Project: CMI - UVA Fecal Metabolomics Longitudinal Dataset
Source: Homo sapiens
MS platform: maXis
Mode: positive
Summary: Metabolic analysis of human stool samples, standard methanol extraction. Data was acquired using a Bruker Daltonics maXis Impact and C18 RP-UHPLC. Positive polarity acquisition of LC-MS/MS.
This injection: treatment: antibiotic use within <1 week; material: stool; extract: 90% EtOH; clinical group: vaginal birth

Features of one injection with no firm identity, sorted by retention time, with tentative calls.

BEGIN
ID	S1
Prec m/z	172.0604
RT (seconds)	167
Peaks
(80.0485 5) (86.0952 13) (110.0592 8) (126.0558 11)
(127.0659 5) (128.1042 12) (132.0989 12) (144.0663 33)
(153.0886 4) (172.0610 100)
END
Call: Likely formula C7H9NO4 ([M+H]+, ion C7H10NO4+).

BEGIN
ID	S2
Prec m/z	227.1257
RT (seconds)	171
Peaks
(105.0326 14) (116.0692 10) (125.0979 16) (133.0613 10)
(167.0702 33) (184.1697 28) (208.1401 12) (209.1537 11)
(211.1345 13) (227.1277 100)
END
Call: Not annotated.

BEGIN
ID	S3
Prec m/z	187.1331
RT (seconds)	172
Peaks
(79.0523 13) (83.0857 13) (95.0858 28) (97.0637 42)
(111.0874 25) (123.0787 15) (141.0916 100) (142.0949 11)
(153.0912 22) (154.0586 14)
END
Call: Likely formula C10H18O3 ([M+H]+, ion C10H19O3+).
Peak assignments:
m/z 83.0857 C6H11+
m/z 95.0858 C7H11+ (loss of C3H8O3)
m/z 97.0637 C6H9O+ (loss of C4H10O2)
m/z 141.0916 C8H13O2+ (loss of C2H6O)
m/z 153.0912 C9H13O2+ (loss of CH6O)

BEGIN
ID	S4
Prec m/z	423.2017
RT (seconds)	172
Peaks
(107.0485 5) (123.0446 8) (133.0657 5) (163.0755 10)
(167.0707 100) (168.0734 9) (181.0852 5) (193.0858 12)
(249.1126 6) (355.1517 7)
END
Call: [M+H]+ of C22H30O8; best candidate, uncertain: 5,5'-Dimethoxysecoisolariciresinol, COc1cc(CC(CO)C(CO)Cc2cc(OC)c(O)c(OC)c2)cc(OC)c1O. Class: Dibenzylbutane lignans.
Peak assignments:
m/z 107.0485 C7H7O+
m/z 123.0446 C7H7O2+
m/z 163.0755 C10H11O2+
m/z 167.0707 C9H11O3+
m/z 181.0852 C10H13O3+
m/z 193.0858 C11H13O3+
m/z 249.1126 C14H17O4+
m/z 355.1517 C21H23O5+ (loss of CH8O3)
Possible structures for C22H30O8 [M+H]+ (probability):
5,5'-Dimethoxysecoisolariciresinol, COc1cc(CC(CO)C(CO)Cc2cc(OC)c(O)c(OC)c2)cc(OC)c1O, p=0.53
COc1cc(CC(O)C(O)CC(O)CCc2cc(OC)c(O)c(OC)c2)ccc1O, p=0.04
not listed, p=0.43

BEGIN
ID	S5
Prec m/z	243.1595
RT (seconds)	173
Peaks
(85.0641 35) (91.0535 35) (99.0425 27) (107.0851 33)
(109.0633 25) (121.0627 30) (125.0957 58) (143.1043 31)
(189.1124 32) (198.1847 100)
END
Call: Small ions: 107.0851 C8H11+.

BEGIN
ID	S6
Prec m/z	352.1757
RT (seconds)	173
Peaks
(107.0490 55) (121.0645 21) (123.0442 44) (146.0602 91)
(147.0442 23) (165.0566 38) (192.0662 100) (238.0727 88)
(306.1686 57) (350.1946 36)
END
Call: Likely formula C18H25NO6 ([M+H]+, ion C18H26NO6+). Class: Carboxylic acids and derivatives. A better scan would help confirm this.
Peak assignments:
m/z 107.0490 C7H7O+
m/z 121.0645 C8H9O+
m/z 123.0442 C7H7O2+
m/z 146.0602 C9H8NO+
m/z 147.0442 C9H7O2+
m/z 165.0566 C12H7N+•
m/z 192.0662 C10H10NO3+
m/z 306.1686 C17H24NO4+ (loss of CH2O2)

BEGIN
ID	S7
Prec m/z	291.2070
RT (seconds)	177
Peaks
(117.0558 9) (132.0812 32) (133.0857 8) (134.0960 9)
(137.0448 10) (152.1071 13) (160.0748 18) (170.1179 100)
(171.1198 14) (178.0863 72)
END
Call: Ion formula probably C17H27N2O2+.
Peak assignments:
m/z 132.0812 C9H10N+
m/z 134.0960 C9H12N+
m/z 152.1071 C9H14NO+
m/z 160.0748 C10H10NO+
m/z 170.1179 C9H16NO2+
m/z 178.0863 C10H12NO2+

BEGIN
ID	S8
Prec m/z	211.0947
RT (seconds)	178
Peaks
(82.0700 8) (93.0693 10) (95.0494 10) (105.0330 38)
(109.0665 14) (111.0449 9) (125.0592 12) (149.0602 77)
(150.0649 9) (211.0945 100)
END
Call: Ion formula probably C9H16NaO4+. A better scan would help confirm this.

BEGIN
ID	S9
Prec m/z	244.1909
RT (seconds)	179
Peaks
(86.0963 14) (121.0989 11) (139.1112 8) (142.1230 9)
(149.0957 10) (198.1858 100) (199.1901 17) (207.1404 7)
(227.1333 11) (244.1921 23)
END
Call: Likely formula C13H25NO3 ([M+H]+, ion C13H26NO3+).
Peak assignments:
m/z 86.0963 C5H12N+
m/z 139.1112 C9H15O+
m/z 142.1230 C8H16NO+
m/z 149.0957 C10H13O+ (loss of C3H13NO2)
m/z 198.1858 C12H24NO+ (loss of CH2O2)
m/z 244.1921 precursor

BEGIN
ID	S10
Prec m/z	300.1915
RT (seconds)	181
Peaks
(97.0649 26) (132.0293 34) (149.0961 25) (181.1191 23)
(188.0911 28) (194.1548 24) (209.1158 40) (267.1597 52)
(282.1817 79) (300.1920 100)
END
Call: Small ions: 149.0961 C10H13O+, 97.0649 C6H9O+.

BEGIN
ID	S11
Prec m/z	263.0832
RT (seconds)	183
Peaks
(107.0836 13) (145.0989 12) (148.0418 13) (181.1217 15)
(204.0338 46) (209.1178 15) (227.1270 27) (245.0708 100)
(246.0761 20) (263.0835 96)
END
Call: Likely formula C13H11FN2O3 ([M+H]+, ion C13H12FN2O3+).
Peak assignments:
m/z 148.0418 C8H5FN2+•
m/z 204.0338 C10H5FN2O2+•
m/z 245.0708 C13H10FN2O2+ (loss of H2O)
m/z 263.0835 precursor
Possible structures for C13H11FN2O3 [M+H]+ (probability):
Nc1cc2c(cc1F)c(=O)c(C(=O)O)cn2C1CC1, p=0.38
Nc1c(F)ccc2c1c(=O)c(C(=O)O)cn2C1CC1, p=0.06
not listed, p=0.56

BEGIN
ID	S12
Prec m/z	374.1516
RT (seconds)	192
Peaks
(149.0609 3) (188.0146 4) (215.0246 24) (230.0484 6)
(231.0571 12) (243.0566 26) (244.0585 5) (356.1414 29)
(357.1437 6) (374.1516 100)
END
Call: Tentatively N-acetylciprofloxacin, CC(=O)N1CCN(c2cc3c(cc2F)c(=O)c(C(=O)O)cn3C2CC2)CC1 or a related isomer (C19H20FN3O4, [M+H]+). Class: Quinolines and derivatives.
Peak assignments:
m/z 149.0609 C6H10FO3+
m/z 230.0484 C12H7FN2O2+•
m/z 231.0571 C12H8FN2O2+
m/z 243.0566 C13H8FN2O2+
m/z 356.1414 C19H19FN3O3+ (loss of H2O)
m/z 374.1516 precursor
Possible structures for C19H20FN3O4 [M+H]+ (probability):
N-acetylciprofloxacin, CC(=O)N1CCN(c2cc3c(cc2F)c(=O)c(C(=O)O)cn3C2CC2)CC1, p=0.39
not listed, p=0.61

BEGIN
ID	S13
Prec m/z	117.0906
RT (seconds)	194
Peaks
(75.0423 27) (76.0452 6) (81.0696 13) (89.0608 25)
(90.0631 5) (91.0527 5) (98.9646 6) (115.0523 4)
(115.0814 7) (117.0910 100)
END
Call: Ion formula C6H13O2+; adduct and structure open. A better scan would help confirm this.

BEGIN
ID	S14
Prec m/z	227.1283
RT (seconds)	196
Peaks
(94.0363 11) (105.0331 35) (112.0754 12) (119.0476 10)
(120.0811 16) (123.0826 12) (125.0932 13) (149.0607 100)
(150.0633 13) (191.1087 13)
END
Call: Small ions: 120.0811 C8H10N+. Often a marker: 120.0811 (phenylalanine immonium); isomers are possible.

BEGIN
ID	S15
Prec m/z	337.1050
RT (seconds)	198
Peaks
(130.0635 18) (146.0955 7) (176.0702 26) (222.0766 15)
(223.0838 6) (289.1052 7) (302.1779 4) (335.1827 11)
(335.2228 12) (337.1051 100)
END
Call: Ion formula probably C18H18NaO5+. This ion alone may not settle the call.

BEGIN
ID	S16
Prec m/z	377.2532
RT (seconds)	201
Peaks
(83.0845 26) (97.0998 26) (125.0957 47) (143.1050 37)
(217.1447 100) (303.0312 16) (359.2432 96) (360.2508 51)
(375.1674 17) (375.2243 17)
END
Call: Ion formula C19H37O7+; adduct and structure open. A better scan would help confirm this.

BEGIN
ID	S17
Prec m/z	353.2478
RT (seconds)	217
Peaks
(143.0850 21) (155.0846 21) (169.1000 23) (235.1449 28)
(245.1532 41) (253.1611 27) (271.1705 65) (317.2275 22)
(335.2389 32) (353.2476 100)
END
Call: Ion formula C24H33O2+; adduct and structure open. Class: Steroids and steroid derivatives. Possibly formed in the source.
Peak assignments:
m/z 143.0850 C11H11+
m/z 155.0846 C12H11+
m/z 169.1000 C13H13+
m/z 245.1532 C16H21O2+
m/z 317.2275 C24H29+ (loss of 2 H2O)
m/z 353.2476 precursor

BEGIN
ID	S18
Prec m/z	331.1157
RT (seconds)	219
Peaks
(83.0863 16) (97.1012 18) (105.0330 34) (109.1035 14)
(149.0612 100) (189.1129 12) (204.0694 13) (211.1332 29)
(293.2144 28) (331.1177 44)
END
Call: Ion formula probably C16H20NaO6+.

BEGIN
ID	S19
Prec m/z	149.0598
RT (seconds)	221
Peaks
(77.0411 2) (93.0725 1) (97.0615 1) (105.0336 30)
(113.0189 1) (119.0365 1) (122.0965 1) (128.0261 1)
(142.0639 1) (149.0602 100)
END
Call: Likely formula C9H8O2 ([M+H]+, ion C9H9O2+).
Peak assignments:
m/z 105.0336 C7H5O+ (loss of C2H4O)
m/z 149.0602 precursor
Possible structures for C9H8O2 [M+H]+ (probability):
Vinyl benzoate, C=COC(=O)c1ccccc1, p=0.12
Cinnamic acid, O=C(O)C=Cc1ccccc1, p=0.10
not listed, p=0.78

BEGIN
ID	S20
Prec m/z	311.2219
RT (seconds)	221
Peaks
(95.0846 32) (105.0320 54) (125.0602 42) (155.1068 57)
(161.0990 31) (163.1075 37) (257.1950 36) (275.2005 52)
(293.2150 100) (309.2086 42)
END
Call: Mass differences fit 2 H2O to 275.2005. Small ions: 155.1068 C9H15O2+, 125.0602 C7H9O2+, 95.0846 C7H11+.

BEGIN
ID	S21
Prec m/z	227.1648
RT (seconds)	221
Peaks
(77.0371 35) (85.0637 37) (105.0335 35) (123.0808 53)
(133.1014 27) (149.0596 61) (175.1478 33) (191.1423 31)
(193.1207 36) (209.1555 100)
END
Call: Ion formula probably C13H23O3+. Some main peaks are unassigned, so the spectrum may be mixed.

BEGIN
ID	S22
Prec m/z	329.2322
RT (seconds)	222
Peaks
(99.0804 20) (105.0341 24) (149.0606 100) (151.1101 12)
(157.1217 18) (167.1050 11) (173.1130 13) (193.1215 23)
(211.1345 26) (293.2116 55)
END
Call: Ion formula C18H33O5+; adduct and structure open. A better scan would help confirm this.

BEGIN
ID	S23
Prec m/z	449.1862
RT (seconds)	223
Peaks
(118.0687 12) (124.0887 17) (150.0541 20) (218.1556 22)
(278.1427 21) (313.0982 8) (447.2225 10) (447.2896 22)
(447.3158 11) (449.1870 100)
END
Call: Likely formula C21H28N4O5S ([M+H]+, ion C21H29N4O5S+). A better scan would help confirm this.
Peak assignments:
m/z 118.0687 C5H12NS+
m/z 150.0541 C8H8NO2+
m/z 278.1427 C12H24NO4S+
m/z 313.0982 C17H17N2O2S+
m/z 449.1870 precursor

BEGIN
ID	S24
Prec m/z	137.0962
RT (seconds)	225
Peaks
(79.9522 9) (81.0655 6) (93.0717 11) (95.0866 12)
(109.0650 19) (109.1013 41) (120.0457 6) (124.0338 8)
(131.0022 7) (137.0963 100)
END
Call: Ion formula C9H13O+; adduct and structure open. A better scan would help confirm this.

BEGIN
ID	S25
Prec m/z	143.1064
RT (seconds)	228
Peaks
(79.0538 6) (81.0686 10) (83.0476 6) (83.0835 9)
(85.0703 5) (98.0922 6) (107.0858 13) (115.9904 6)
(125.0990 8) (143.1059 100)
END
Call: Likely formula C8H14O2 ([M+H]+, ion C8H15O2+).

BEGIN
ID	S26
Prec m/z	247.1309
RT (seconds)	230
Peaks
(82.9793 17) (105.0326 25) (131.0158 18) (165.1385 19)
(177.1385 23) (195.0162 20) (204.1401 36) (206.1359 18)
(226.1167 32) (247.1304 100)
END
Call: Ion formula probably C13H20NaO3+. Some main peaks are unassigned, so the spectrum may be mixed.

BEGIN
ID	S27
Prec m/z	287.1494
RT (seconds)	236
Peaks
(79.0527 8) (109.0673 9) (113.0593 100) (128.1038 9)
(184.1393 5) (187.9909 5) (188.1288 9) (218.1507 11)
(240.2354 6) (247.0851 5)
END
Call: Ion formula probably C14H23O6+.
Peak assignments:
m/z 113.0593 C6H9O2+
Possible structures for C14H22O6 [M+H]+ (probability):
C=C(C)C(=O)OCCOCCOCCOC(=O)C(=C)C, p=0.38
not listed, p=0.62

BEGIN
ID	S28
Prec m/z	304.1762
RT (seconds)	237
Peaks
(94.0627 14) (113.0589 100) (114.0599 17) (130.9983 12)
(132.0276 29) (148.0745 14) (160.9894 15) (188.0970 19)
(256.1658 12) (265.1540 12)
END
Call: Ion formula probably C14H26NO6+.

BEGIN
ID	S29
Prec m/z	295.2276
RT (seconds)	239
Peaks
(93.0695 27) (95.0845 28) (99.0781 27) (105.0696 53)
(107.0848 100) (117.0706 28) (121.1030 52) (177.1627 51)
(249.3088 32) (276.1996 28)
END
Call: Small ions: 107.0848 C8H11+, 105.0696 C8H9+, 95.0845 C7H11+, 93.0695 C7H9+.

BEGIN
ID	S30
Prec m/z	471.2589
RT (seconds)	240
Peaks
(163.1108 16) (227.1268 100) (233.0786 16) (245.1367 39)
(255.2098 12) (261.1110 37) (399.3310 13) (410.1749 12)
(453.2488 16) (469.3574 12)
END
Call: Ion formula probably C24H39O9+.
Peak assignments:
m/z 163.1108 C11H15O+
m/z 227.1268 C12H19O4+
m/z 245.1367 C12H21O5+
m/z 255.2098 C19H27+
m/z 453.2488 C24H37O8+ (loss of H2O)

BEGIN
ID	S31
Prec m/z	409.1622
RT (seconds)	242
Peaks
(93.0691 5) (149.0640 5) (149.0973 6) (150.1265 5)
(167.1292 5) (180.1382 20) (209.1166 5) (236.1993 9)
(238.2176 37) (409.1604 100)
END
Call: Ion formula probably C22H26NaO6+. A better scan would help confirm this.

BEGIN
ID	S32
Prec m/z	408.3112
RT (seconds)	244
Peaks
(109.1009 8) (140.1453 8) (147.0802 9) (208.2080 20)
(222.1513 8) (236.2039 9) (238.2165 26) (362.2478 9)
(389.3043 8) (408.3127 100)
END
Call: Ion formula probably C24H42NO4+.

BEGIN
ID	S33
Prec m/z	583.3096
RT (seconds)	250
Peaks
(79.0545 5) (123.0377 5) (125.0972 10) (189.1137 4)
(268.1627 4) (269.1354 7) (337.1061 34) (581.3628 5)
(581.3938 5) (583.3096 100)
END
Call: Ion formula C28H48NaO11+; adduct and structure open. This ion alone may not settle the call.

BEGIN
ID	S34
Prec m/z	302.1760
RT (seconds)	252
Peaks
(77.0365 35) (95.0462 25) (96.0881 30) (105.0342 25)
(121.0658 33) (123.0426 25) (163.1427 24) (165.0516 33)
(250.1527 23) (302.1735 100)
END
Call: Ion formula probably C18H24NO3+. Some main peaks are unassigned, so the spectrum may be mixed.
